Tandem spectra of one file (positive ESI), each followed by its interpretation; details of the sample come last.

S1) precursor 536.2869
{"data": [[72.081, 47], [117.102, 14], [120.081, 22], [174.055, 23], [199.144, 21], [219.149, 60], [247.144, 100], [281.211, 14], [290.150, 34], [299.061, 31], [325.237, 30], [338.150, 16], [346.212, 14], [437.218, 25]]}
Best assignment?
Ion C29H38N5O5+, likely [M+H]+ of C29H37N5O5; structure open. Observed at 2477 s.
Peaks:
- m/z 72.081 C4H10N+
- m/z 117.102 C5H13N2O+
- m/z 120.081 C8H10N+
- m/z 174.055 C10H8NO2+
- m/z 199.144 C10H19N2O2+
- m/z 219.149 C13H19N2O+
- m/z 247.144 C14H19N2O2+
- m/z 281.211 C17H29O3+
- m/z 290.150 C15H20N3O3+
- m/z 437.218 C24H29N4O4+ (C5H9NO lost)

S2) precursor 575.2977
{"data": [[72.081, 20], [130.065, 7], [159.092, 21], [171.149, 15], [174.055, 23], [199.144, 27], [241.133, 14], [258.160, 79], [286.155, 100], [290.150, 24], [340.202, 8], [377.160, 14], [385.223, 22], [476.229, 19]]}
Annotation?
Ion C31H39N6O5+, likely [M+H]+ of C31H38N6O5; structure open. Likely class: Carboxylic acids and derivatives. Observed at 2469 s.
Peaks:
- m/z 72.081 C4H10N+
- m/z 130.065 C9H8N+
- m/z 159.092 C10H11N2+
- m/z 171.149 C9H19N2O+
- m/z 174.055 C10H8NO2+
- m/z 199.144 C10H19N2O2+
- m/z 241.133 C15H17N2O+
- m/z 258.160 C15H20N3O+
- m/z 385.223 C21H29N4O3+ (C10H10N2O2 lost)
- m/z 476.229 C26H30N5O4+ (C5H9NO lost)

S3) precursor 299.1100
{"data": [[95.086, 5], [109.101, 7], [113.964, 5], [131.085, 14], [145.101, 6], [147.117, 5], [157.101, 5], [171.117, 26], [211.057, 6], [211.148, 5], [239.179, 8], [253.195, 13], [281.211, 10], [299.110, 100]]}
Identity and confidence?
Ion formula probably C12H20NaO7+. The call may need more than this one scan. Observed at 2457 s.

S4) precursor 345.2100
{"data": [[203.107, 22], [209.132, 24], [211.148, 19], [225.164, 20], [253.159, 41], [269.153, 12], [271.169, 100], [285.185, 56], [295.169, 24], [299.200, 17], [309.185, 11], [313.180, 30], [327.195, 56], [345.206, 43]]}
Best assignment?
No formula scored well. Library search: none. Observed at 2478 s.

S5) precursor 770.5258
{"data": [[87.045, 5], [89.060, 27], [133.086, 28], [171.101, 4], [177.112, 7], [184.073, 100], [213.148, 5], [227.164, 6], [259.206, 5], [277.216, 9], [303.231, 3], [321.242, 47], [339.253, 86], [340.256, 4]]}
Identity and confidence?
Fragments with one fitting formula: 133.086 C6H13O3+, 89.060 C4H9O2+, 87.045 C4H7O2+. Possible markers: 133.086 (polyethylene glycol unit), 89.060 (polyethylene glycol unit). No formula scored well. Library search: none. Observed at 2453 s.

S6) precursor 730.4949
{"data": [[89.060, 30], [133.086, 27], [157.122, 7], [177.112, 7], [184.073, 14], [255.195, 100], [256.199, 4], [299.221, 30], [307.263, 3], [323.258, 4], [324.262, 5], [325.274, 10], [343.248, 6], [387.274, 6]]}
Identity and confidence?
Ion formula probably C35H72NO14+. Observed at 2462 s.
Peaks:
- m/z 89.060 C4H9O2+
- m/z 133.086 C6H13O3+
- m/z 157.122 C9H17O2+
- m/z 177.112 C8H17O4+
- m/z 184.073 C9H12O4+•
- m/z 255.195 C15H27O3+
- m/z 325.274 C20H37O3+
- m/z 343.248 C19H35O5+

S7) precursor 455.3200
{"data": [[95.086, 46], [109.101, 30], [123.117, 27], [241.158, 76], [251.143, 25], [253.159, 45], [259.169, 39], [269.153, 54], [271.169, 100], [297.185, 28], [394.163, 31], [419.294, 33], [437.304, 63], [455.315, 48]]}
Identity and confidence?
Fragments with one fitting formula: 123.117 C9H15+, 109.101 C8H13+, 95.086 C7H11+. No formula scored well. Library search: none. Observed at 2460 s.

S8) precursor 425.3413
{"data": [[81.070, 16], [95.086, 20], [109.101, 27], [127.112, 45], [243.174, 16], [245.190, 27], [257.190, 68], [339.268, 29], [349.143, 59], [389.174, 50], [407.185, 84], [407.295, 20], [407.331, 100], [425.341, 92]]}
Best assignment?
Ion formula probably C29H45O2+. Observed at 2473 s.
Peaks:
- m/z 81.070 C6H9+
- m/z 95.086 C7H11+
- m/z 109.101 C8H13+
- m/z 127.112 C8H15O+
- m/z 243.174 C17H23O+ (C12H22O lost)
- m/z 245.190 C17H25O+ (C12H20O lost)
- m/z 339.268 C24H35O+ (C5H10O lost)
- m/z 407.331 C29H43O+ (H2O lost)
- m/z 425.341 precursor

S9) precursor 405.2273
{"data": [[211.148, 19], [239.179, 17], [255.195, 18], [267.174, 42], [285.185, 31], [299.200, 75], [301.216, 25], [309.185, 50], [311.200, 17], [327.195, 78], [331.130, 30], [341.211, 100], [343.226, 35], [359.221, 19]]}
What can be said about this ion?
Ion C23H33O6+, likely [M+H]+ of C23H32O6; structure open. Observed at 2470 s.

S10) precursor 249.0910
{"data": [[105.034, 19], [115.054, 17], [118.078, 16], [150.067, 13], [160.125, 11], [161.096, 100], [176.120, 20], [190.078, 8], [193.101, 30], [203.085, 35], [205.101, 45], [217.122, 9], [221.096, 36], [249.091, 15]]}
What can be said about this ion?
Ion formula C17H13O2+; adduct and structure open. Observed at 2447 s.
Peaks:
- m/z 105.034 C7H5O+ (C10H8O lost)
- m/z 115.054 C9H7+ (C8H6O2 lost)
- m/z 193.101 C15H13+ (C2O2 lost)
- m/z 203.085 C16H11+ (CH2O2 lost)
- m/z 205.101 C16H13+ (CO2 lost)
- m/z 221.096 C16H13O+ (CO lost)
- m/z 249.091 precursor

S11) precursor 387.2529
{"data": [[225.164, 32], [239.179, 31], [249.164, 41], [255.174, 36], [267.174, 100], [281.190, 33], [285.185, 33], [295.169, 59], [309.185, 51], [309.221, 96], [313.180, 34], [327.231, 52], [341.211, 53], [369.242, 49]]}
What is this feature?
Ion formula probably C24H35O4+. This scan alone may not settle the call. Observed at 2447 s.
Peaks:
- m/z 225.164 C17H21+ (C7H14O4 lost)
- m/z 239.179 C18H23+ (C6H12O4 lost)
- m/z 255.174 C18H23O+ (C6H12O3 lost)
- m/z 267.174 C19H23O+ (C5H12O3 lost)
- m/z 281.190 C20H25O+ (C4H10O3 lost)
- m/z 285.185 C19H25O2+ (C5H10O2 lost)
- m/z 309.185 C21H25O2+ (C3H10O2 lost)
- m/z 309.221 C22H29O+ (C2H6O3 lost)
- m/z 313.180 C20H25O3+ (C4H10O lost)
- m/z 341.211 C22H29O3+ (C2H6O lost)
- m/z 369.242 C24H33O3+ (H2O lost)

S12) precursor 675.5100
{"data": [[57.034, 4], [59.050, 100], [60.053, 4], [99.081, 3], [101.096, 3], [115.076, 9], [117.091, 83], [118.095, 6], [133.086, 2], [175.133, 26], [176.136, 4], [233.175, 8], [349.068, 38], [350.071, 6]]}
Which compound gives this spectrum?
Fragments with one fitting formula: 117.091 C6H13O2+, 115.076 C6H11O2+, 59.050 C3H7O+. No formula scored well. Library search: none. Observed at 2463 s.

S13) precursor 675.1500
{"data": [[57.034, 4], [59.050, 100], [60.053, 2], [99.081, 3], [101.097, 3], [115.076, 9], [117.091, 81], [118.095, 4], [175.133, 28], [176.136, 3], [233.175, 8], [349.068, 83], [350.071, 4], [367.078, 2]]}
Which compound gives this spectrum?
Fragments with one fitting formula: 117.091 C6H13O2+, 115.076 C6H11O2+, 59.050 C3H7O+. No formula scored well. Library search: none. Observed at 2453 s.

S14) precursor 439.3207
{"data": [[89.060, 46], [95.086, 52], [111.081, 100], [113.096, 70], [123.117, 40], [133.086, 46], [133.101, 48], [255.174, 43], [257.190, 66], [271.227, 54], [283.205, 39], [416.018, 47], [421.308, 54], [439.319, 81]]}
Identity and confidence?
Fragments with one fitting formula: 133.101 C10H13+, 133.086 C6H13O3+, 123.117 C9H15+, 113.096 C7H13O+, 111.081 C7H11O+, 95.086 C7H11+, 89.060 C4H9O2+. Possible markers: 133.086 (polyethylene glycol unit), 89.060 (polyethylene glycol unit). No formula scored well. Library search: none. Observed at 2458 s.

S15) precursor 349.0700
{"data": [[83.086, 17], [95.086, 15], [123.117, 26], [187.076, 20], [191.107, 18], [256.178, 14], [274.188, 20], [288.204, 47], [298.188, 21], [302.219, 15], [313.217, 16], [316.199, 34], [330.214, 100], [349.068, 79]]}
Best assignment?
Fragments with one fitting formula: 123.117 C9H15+, 95.086 C7H11+, 83.086 C6H11+. No formula scored well. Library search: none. Observed at 2456 s.

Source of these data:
Species: Aspergillus nidulans
Acquired on: Q Exactive
Preparation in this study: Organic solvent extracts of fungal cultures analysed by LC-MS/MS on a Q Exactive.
Sample: extract: organic solvent extract; strain: FGSC A4; genotype: wild type
Study: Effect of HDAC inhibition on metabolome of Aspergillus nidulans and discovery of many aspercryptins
